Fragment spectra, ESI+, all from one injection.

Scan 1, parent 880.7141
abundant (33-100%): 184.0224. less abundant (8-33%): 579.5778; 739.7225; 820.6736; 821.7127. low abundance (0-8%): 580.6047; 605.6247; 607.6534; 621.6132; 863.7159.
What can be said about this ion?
Ion formula probably C52H99NO7P+. Eluted at 3721 s.

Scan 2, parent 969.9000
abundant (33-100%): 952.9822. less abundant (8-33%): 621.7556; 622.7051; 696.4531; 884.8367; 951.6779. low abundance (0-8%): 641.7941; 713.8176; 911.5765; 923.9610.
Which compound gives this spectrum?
Ion formula probably C63H118NO5+. What was isolated is the M+1 isotope of that ion. Eluted at 4397 s.

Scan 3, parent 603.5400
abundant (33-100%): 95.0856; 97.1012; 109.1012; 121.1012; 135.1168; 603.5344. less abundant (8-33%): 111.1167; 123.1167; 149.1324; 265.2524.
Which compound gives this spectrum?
By mass alone: 149.1324 C11H17+, 135.1168 C10H15+, 123.1167 C9H15+, 121.1012 C9H13+, 111.1167 C8H15+, 109.1012 C8H13+, 97.1012 C7H13+, 95.0856 C7H11+. Ranked ion formulas (unconfirmed): C33H71N4O5+ 0.08. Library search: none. Eluted at 3681 s.

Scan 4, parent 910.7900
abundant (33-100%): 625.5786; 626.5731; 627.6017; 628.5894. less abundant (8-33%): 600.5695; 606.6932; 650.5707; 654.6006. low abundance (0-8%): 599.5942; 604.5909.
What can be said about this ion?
Ion formula probably C58H104NO6+. A better scan would help confirm this. Estimated probability 0.82. Eluted at 4222 s.
Peak assignments: 599.5942 C38H79O4+; 600.5695 C40H74NO2+; 606.6932 C42H88N+; 626.5731 C38H76NO5+; 628.5894 C38H78NO5+; 650.5707 C40H76NO5+; 654.6006 C40H80NO5+

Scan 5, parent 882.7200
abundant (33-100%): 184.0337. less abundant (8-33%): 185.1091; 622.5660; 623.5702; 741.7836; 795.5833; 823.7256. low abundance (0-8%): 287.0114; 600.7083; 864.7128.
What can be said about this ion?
Ion formula probably C52H99NO7P+. What was isolated is the M+2 isotope of that ion. Eluted at 3642 s.

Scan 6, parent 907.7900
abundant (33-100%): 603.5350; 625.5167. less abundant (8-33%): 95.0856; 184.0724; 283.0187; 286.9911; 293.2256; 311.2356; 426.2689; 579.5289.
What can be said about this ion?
By mass alone: 95.0856 C7H11+. Formula: undetermined. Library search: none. Eluted at 4108 s.

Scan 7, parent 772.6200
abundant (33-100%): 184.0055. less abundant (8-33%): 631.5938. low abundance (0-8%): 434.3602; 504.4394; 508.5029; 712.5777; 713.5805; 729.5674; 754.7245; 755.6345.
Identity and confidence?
Ion formula probably C44H87NO7P+. A better scan would help confirm this. Eluted at 3619 s.

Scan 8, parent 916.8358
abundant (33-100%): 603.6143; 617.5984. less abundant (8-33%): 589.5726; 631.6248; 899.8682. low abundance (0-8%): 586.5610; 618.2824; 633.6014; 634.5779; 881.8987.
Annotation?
Ion formula C58H110NO6+; adduct and structure open. A better scan would help confirm this. Eluted at 4161 s.

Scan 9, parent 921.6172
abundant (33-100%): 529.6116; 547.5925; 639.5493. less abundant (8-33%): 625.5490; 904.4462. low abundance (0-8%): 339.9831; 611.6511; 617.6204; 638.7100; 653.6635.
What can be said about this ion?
Ion formula probably C52H86N2NaO10+. Estimated probability 0.53. Eluted at 4160 s.
Peak assignments: 547.5925 C37H75N2+; 611.6511 C44H83+

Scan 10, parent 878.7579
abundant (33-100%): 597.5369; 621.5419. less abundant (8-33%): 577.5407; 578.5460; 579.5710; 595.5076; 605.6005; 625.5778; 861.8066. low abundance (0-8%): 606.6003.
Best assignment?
Ion formula probably C57H100NO5+. Estimated probability 0.53. Eluted at 4033 s.
Peak assignments: 579.5710 C38H75O3+; 595.5076 C40H67O3+; 605.6005 C44H77+; 621.5419 C39H73O5+; 625.5778 C39H77O5+

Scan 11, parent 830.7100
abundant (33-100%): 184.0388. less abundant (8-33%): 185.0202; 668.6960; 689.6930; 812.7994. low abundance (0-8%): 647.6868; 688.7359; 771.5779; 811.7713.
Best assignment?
A weak lead: SM 42:2;O2, C47H93N2O6P, [M+NH4]+. Estimated probability 0.51. Eluted at 3574 s.
Peak assignments: 184.0388 C11H6NO2+; 689.6930 C45H89N2O2+ loss of C2H8NO4P

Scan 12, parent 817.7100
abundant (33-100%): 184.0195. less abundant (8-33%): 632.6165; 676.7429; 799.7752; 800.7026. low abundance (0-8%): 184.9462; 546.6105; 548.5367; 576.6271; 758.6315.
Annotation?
Ion formula C47H98N2O6P+; adduct and structure open. A better scan would help confirm this. Eluted at 3793 s.

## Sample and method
Species: Homo sapiens
MS platform: LTQ Orbitrap Velos
Preparation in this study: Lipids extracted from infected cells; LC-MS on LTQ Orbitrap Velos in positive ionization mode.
Sample: strain: 2B4; dose: MOI 5; treatment: icSARS-CoV infection; material: cells; time: 48 h post-infection; method: lipidomics, positive ionization, LTQ Orbitrap Velos
Dataset: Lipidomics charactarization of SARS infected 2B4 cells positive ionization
Keywords: proteomics
